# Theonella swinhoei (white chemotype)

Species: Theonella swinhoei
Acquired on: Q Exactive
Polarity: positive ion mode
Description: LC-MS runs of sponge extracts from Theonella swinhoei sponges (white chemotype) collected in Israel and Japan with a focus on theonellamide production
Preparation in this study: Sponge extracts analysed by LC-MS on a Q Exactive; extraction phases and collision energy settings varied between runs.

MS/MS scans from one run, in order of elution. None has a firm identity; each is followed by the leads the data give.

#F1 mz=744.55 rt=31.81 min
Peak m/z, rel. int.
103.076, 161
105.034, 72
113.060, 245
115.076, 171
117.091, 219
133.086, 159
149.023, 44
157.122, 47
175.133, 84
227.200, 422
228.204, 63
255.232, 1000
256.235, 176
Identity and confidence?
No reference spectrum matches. Formula: undetermined. Small ions: 117.091 C6H13O2+, 115.076 C6H11O2+, 113.060 C6H9O2+, 103.076 C5H11O2+.

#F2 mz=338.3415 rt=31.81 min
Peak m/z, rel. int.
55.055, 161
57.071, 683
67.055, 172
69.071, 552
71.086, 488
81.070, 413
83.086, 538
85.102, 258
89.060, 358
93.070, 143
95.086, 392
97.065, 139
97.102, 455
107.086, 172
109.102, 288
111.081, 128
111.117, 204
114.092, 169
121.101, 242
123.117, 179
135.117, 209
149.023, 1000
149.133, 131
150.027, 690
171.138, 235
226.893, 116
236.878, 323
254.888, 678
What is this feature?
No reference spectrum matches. Formula: undetermined. Small ions: 135.117 C10H15+, 123.117 C9H15+, 121.101 C9H13+, 114.092 C6H12NO+, 111.117 C8H15+, 111.081 C7H11O+, 109.102 C8H13+, 107.086 C8H11+, 97.102 C7H13+, 97.065 C6H9O+, 95.086 C7H11+, 93.070 C7H9+, 89.060 C4H9O2+, 85.102 C6H13+, 83.086 C6H11+, 81.070 C6H9+, 71.086 C5H11+, 69.071 C5H9+, 67.055 C5H7+, 57.071 C4H9+, 55.055 C4H7+.

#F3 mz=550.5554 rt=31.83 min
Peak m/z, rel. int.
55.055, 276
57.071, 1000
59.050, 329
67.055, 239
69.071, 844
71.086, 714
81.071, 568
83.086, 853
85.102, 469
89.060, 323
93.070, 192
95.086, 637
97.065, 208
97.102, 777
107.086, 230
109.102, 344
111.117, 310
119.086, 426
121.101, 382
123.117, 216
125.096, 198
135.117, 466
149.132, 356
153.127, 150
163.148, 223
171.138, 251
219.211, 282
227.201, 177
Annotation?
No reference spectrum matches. Formula: undetermined. Small ions: 163.148 C12H19+, 135.117 C10H15+, 125.096 C8H13O+, 123.117 C9H15+, 121.101 C9H13+, 119.086 C9H11+, 111.117 C8H15+, 109.102 C8H13+, 107.086 C8H11+, 97.102 C7H13+, 97.065 C6H9O+, 95.086 C7H11+, 93.070 C7H9+, 89.060 C4H9O2+, 85.102 C6H13+, 83.086 C6H11+, 81.071 C6H9+, 71.086 C5H11+, 69.071 C5H9+, 67.055 C5H7+, 59.050 C3H7O+, 57.071 C4H9+, 55.055 C4H7+.

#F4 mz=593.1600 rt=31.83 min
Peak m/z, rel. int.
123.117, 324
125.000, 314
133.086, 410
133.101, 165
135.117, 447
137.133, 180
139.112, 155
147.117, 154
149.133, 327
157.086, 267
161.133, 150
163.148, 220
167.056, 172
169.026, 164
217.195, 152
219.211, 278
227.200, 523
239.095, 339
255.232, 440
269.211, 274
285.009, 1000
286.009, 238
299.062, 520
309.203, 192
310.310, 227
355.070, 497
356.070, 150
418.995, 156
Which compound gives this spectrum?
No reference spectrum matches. Formula: undetermined. Small ions: 161.133 C12H17+, 149.133 C11H17+, 147.117 C11H15+, 137.133 C10H17+, 135.117 C10H15+, 123.117 C9H15+.

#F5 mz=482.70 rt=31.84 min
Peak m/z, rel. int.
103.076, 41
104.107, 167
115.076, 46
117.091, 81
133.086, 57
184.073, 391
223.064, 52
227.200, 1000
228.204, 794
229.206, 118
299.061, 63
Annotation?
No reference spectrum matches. Formula: undetermined. Small ions: 117.091 C6H13O2+, 104.107 C5H14NO+.

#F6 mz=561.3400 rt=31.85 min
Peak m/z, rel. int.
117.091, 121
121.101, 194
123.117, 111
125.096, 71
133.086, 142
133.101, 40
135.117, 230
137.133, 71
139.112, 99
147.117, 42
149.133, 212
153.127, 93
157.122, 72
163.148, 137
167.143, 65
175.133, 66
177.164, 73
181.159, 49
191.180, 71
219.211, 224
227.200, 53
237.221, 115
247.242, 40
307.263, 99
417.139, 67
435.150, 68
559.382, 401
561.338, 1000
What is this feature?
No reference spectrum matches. Formula: undetermined. Small ions: 163.148 C12H19+, 149.133 C11H17+, 137.133 C10H17+, 135.117 C10H15+, 123.117 C9H15+, 121.101 C9H13+, 117.091 C6H13O2+.

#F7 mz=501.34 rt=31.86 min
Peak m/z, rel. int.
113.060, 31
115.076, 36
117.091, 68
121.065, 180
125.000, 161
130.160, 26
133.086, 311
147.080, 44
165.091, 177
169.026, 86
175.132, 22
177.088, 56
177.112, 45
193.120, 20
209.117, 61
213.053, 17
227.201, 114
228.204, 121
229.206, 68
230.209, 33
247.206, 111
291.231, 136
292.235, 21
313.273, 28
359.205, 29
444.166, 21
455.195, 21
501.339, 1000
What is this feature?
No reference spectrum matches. Formula: undetermined. Small ions: 130.160 C8H20N+, 117.091 C6H13O2+, 115.076 C6H11O2+, 113.060 C6H9O2+.

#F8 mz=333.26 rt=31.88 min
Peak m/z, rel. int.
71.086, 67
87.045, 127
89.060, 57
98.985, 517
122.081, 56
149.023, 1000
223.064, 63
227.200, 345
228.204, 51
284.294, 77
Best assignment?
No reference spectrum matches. Formula: undetermined. Small ions: 122.081 C4H12NO3+, 89.060 C4H9O2+, 87.045 C4H7O2+, 71.086 C5H11+.

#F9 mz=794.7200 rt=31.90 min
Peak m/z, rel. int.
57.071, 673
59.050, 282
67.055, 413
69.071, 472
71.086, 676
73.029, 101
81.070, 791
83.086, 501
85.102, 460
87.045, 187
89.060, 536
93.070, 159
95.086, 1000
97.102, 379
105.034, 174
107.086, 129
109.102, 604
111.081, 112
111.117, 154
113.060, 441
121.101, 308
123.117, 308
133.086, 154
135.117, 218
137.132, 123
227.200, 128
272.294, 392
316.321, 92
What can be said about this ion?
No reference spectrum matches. Formula: undetermined. Small ions: 137.132 C10H17+, 135.117 C10H15+, 123.117 C9H15+, 121.101 C9H13+, 113.060 C6H9O2+, 111.117 C8H15+, 111.081 C7H11O+, 109.102 C8H13+, 107.086 C8H11+, 97.102 C7H13+, 95.086 C7H11+, 93.070 C7H9+, 89.060 C4H9O2+, 87.045 C4H7O2+, 85.102 C6H13+, 83.086 C6H11+, 81.070 C6H9+, 73.029 C3H5O2+, 71.086 C5H11+, 69.071 C5H9+, 67.055 C5H7+, 59.050 C3H7O+, 57.071 C4H9+.

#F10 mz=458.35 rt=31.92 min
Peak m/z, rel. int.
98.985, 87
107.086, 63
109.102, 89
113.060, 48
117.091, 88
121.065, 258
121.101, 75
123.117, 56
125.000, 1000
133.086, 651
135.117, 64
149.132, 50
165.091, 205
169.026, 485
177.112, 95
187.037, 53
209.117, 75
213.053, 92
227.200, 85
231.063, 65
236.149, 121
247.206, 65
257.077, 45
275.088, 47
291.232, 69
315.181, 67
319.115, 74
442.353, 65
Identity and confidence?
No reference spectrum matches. Formula: undetermined. Small ions: 135.117 C10H15+, 123.117 C9H15+, 121.101 C9H13+, 117.091 C6H13O2+, 109.102 C8H13+, 107.086 C8H11+.

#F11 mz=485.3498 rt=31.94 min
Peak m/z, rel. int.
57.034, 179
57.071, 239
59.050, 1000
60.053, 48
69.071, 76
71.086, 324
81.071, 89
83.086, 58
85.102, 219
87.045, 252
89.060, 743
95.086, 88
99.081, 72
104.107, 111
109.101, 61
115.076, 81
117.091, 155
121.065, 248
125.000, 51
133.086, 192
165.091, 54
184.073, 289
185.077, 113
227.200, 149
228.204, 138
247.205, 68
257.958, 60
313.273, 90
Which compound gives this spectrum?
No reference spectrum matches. Formula: undetermined. Small ions: 117.091 C6H13O2+, 115.076 C6H11O2+, 109.101 C8H13+, 104.107 C5H14NO+, 99.081 C6H11O+, 95.086 C7H11+, 89.060 C4H9O2+, 87.045 C4H7O2+, 85.102 C6H13+, 83.086 C6H11+, 81.071 C6H9+, 71.086 C5H11+, 69.071 C5H9+, 59.050 C3H7O+, 57.071 C4H9+, 57.034 C3H5O+.

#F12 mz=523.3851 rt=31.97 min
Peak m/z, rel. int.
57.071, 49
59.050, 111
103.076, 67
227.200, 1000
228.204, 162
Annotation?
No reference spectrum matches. Formula: undetermined. Small ions: 103.076 C5H11O2+, 59.050 C3H7O+.

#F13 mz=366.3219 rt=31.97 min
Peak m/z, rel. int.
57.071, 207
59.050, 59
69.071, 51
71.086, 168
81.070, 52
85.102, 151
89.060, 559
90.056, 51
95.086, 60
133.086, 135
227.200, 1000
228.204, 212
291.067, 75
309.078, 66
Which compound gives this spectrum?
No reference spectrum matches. Formula: undetermined. Small ions: 95.086 C7H11+, 90.056 C3H8NO2+, 89.060 C4H9O2+, 85.102 C6H13+, 81.070 C6H9+, 71.086 C5H11+, 69.071 C5H9+, 59.050 C3H7O+, 57.071 C4H9+.

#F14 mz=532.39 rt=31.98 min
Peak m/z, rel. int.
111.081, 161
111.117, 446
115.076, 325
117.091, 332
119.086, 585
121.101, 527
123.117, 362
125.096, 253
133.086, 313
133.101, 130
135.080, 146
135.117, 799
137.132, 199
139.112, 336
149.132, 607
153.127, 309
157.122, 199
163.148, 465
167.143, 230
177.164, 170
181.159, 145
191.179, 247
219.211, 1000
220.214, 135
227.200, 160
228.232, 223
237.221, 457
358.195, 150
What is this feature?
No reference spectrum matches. Formula: undetermined. Small ions: 149.132 C11H17+, 135.117 C10H15+, 123.117 C9H15+, 121.101 C9H13+, 119.086 C9H11+, 115.076 C6H11O2+, 111.117 C8H15+, 111.081 C7H11O+.

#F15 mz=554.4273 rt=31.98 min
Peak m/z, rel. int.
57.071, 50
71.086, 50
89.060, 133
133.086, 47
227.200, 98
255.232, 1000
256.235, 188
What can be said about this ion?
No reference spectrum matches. Formula: undetermined. Small ions: 89.060 C4H9O2+, 57.071 C4H9+.

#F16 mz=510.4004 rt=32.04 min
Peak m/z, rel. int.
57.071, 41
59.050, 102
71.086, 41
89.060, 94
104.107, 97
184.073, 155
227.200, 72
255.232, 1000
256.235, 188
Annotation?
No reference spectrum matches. Formula: undetermined. Small ions: 104.107 C5H14NO+, 89.060 C4H9O2+, 59.050 C3H7O+.

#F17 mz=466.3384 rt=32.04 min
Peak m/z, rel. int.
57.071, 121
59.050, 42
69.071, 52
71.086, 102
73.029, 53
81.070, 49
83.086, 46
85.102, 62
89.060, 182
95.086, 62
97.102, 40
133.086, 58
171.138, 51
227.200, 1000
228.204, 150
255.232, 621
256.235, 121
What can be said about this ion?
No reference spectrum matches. Formula: undetermined. Small ions: 95.086 C7H11+, 89.060 C4H9O2+, 85.102 C6H13+, 73.029 C3H5O2+, 71.086 C5H11+, 69.071 C5H9+, 57.071 C4H9+.

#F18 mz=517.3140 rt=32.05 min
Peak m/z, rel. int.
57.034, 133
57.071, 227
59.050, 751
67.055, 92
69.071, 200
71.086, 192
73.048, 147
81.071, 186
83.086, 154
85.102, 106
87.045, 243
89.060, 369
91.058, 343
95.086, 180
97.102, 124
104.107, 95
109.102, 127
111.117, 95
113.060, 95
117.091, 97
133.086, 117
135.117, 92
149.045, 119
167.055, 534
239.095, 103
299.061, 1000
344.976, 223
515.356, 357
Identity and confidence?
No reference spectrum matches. Formula: undetermined. Small ions: 135.117 C10H15+, 117.091 C6H13O2+, 113.060 C6H9O2+, 111.117 C8H15+, 109.102 C8H13+, 104.107 C5H14NO+, 97.102 C7H13+, 95.086 C7H11+, 89.060 C4H9O2+, 87.045 C4H7O2+, 85.102 C6H13+, 83.086 C6H11+, 81.071 C6H9+, 71.086 C5H11+, 69.071 C5H9+, 67.055 C5H7+, 59.050 C3H7O+, 57.071 C4H9+, 57.034 C3H5O+.

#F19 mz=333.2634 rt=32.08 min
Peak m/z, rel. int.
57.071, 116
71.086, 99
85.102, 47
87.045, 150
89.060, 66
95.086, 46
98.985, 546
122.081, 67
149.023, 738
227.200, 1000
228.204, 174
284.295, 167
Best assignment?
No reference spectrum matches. Formula: undetermined. Small ions: 122.081 C4H12NO3+, 89.060 C4H9O2+, 87.045 C4H7O2+, 71.086 C5H11+, 57.071 C4H9+.
